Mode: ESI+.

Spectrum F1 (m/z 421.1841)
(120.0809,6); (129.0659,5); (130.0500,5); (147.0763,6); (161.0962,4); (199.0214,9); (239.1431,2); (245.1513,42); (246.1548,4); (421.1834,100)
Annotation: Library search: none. Formula: undetermined. Mass differences fit C6H8O6 to 245.1513. Low-mass fragments fit 147.0763 C5H11N2O3+, 130.0500 C5H8NO3+, 129.0659 C5H9N2O2+, 120.0809 C8H10N+. Retention time: 4.0 min.

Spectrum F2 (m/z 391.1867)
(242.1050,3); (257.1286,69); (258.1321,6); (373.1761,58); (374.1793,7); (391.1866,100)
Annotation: Ion C20H27N2O6+, likely [M+H]+ of C20H26N2O6; structure open. Retention time: 4.1 min.
Fragment ions: m/z 391.1866 C20H27N2O6+ (precursor) | m/z 373.1761 C20H25N2O5+ (H2O lost) | m/z 257.1286 C15H17N2O2+ (C5H10O4 lost)

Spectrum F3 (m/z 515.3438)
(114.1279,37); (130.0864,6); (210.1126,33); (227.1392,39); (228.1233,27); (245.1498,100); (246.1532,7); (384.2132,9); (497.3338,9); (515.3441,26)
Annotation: Ion C25H47N4O7+, likely [M+H]+ of C25H46N4O7; structure open. Retention time: 4.1 min.
Fragment ions: m/z 515.3441 C25H47N4O7+ (precursor) | m/z 497.3338 C25H45N4O6+ (H2O lost) | m/z 384.2132 C18H30N3O6+ (C7H17NO lost) | m/z 245.1498 C11H21N2O4+ | m/z 228.1233 C11H18NO4+ | m/z 227.1392 C11H19N2O3+ | m/z 210.1126 C11H16NO3+ | m/z 130.0864 C6H12NO2+ | m/z 114.1279 C7H16N+

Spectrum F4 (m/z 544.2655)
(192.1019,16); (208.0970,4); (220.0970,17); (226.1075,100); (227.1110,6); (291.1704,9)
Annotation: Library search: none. Tentative formulas, best first: C28H38N3O8+ (score 0.11, explains 100%). Retention time: 4.1 min.

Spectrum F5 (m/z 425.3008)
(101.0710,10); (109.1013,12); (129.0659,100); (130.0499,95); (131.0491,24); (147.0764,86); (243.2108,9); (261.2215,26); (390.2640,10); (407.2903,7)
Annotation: Ion C23H41N2O5+, likely [M+H]+ of C23H40N2O5; structure open. Likely class: Carboxylic acids and derivatives. Retention time: 4.1 min.
Fragment ions: m/z 407.2903 C23H39N2O4+ (H2O lost) | m/z 390.2640 C23H36NO4+ (H2O + NH3 lost) | m/z 261.2215 C18H29O+ (C5H12N2O4 lost) | m/z 243.2108 C18H27+ (C5H14N2O5 lost) | m/z 147.0764 C5H11N2O3+ | m/z 131.0491 C9H7O+ | m/z 130.0499 C5H8NO3+ | m/z 129.0659 C5H9N2O2+ | m/z 109.1013 C8H13+ | m/z 101.0710 C4H9N2O+

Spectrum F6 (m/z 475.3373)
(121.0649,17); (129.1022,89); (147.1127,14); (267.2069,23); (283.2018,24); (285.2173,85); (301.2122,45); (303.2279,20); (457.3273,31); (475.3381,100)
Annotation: Best ion formula, uncertain: C24H47N2O7+. Retention time: 4.2 min.
Fragment ions: m/z 475.3381 C24H47N2O7+ (precursor) | m/z 457.3273 C24H45N2O6+ (H2O lost) | m/z 303.2279 C15H31N2O4+ (C9H16O3 lost) | m/z 301.2122 C15H29N2O4+ (C9H18O3 lost) | m/z 285.2173 C15H29N2O3+ (C9H18O4 lost) | m/z 283.2018 C15H27N2O3+ (C9H20O4 lost) | m/z 267.2069 C15H27N2O2+ | m/z 147.1127 C6H15N2O2+ | m/z 129.1022 C6H13N2O+ | m/z 121.0649 C8H9O+

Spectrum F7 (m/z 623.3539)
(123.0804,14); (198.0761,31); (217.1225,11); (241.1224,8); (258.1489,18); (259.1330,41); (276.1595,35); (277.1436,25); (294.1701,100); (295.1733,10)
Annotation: Best ion formula, uncertain: C32H51N2O10+. Retention time: 4.2 min.
Fragment ions: m/z 294.1701 C16H24NO4+ | m/z 277.1436 C16H21O4+ | m/z 276.1595 C16H22NO3+ | m/z 259.1330 C16H19O3+ | m/z 258.1489 C16H20NO2+ | m/z 241.1224 C16H17O2+ | m/z 217.1225 C14H17O2+ | m/z 198.0761 C9H12NO4+ | m/z 123.0804 C8H11O+

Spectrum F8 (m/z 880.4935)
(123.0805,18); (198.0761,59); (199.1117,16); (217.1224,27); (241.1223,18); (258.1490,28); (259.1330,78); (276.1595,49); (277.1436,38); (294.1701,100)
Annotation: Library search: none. Formula: undetermined. Low-mass fragments fit 123.0805 C8H11O+. Retention time: 4.2 min.

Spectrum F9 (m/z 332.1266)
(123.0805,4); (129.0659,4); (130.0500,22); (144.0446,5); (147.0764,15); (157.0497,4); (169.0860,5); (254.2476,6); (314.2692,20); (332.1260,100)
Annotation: Best ion formula, uncertain: C16H23KNO4+. Another ion of the same compound would help confirm this. Retention time: 4.2 min.

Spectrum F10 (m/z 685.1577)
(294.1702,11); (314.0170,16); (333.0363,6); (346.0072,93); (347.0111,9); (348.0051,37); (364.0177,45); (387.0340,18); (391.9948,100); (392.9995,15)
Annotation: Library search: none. Tentative formulas, best first: C25H37N2O16S2+ (score 0.20, explains 97%); C28H33N2O16S+ (score 0.09, explains 97%). Retention time: 4.3 min.

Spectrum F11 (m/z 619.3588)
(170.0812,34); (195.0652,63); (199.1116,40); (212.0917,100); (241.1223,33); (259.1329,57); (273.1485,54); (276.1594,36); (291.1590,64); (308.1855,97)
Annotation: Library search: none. Tentative formulas, best first: C33H51N2O9+ (score 0.16, explains 100%). Retention time: 4.4 min.

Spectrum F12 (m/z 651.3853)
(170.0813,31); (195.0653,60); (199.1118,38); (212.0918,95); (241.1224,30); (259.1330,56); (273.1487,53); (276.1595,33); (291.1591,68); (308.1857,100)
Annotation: Best ion formula, uncertain: C34H55N2O10+. Retention time: 4.4 min.
Fragment ions: m/z 308.1857 C17H26NO4+ | m/z 291.1591 C17H23O4+ | m/z 276.1595 C16H22NO3+ | m/z 273.1487 C17H21O3+ | m/z 259.1330 C16H19O3+ | m/z 241.1224 C16H17O2+ | m/z 212.0918 C10H14NO4+ | m/z 199.1118 C14H15O+ | m/z 195.0653 C10H11O4+ | m/z 170.0813 C8H12NO3+

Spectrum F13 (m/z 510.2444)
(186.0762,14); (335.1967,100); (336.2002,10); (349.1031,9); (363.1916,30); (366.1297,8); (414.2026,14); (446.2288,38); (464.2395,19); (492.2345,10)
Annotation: Ion C24H36N3O9+, likely [M+H]+ of C24H35N3O9; structure open. Likely class: Carboxylic acids and derivatives. Retention time: 4.4 min.
Fragment ions: m/z 492.2345 C24H34N3O8+ (H2O lost) | m/z 464.2395 C23H34N3O7+ (CH2O2 lost) | m/z 446.2288 C23H32N3O6+ (CH2O2 + H2O lost) | m/z 414.2026 C22H28N3O5+ (C2H8O4 lost) | m/z 366.1297 C16H20N3O7+ (C8H16O2 lost) | m/z 363.1916 C19H27N2O5+ (C5H9NO4 lost) | m/z 349.1031 C16H17N2O7+ (C8H19NO2 lost) | m/z 335.1967 C18H27N2O4+ (C6H9NO5 lost) | m/z 186.0762 C8H12NO4+

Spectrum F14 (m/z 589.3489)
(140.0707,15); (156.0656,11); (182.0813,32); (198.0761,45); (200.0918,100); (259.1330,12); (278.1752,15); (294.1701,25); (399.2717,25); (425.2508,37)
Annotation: Best ion formula, uncertain: C32H49N2O8+. Retention time: 4.5 min.
Fragment ions: m/z 399.2717 C17H39N2O8+ (C15H10 lost) | m/z 294.1701 C16H24NO4+ | m/z 278.1752 C16H24NO3+ | m/z 259.1330 C16H19O3+ | m/z 200.0918 C9H14NO4+ | m/z 198.0761 C9H12NO4+ | m/z 182.0813 C9H12NO3+ | m/z 156.0656 C7H10NO3+ | m/z 140.0707 C7H10NO2+

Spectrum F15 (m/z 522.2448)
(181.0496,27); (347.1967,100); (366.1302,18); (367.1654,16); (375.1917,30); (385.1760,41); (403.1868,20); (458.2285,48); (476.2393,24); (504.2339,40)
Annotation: Best ion formula, uncertain: C25H36N3O9+. Retention time: 4.6 min.
Possible structures for C25H35N3O9 [M+H]+ (probability): CC(C)CC1C(=O)NC(C(=O)NC(CCC(=O)O)C(=O)O)Cc2ccc(cc2)OCCCC1C(=O)NO (0.15) | none of these (0.85)
Fragment ions: m/z 504.2339 C25H34N3O8+ (H2O lost) | m/z 476.2393 C24H34N3O7+ (CH2O2 lost) | m/z 458.2285 C24H32N3O6+ (CH2O2 + H2O lost) | m/z 403.1868 C21H27N2O6+ (C4H9NO3 lost) | m/z 385.1760 C21H25N2O5+ (C4H11NO4 lost) | m/z 375.1917 C20H27N2O5+ (C5H9NO4 lost) | m/z 366.1302 C16H20N3O7+ (C9H16O2 lost) | m/z 347.1967 C19H27N2O4+ (C6H9NO5 lost) | m/z 181.0496 C9H9O4+

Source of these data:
Organism: Streptomyces sp.
MS platform: Q Exactive
This injection: time: 14 days; extract: methanol; medium: ISP-2 agar; material: culture extract; method: C18 reversed phase, positive mode DDA, Q Exactive
Dataset: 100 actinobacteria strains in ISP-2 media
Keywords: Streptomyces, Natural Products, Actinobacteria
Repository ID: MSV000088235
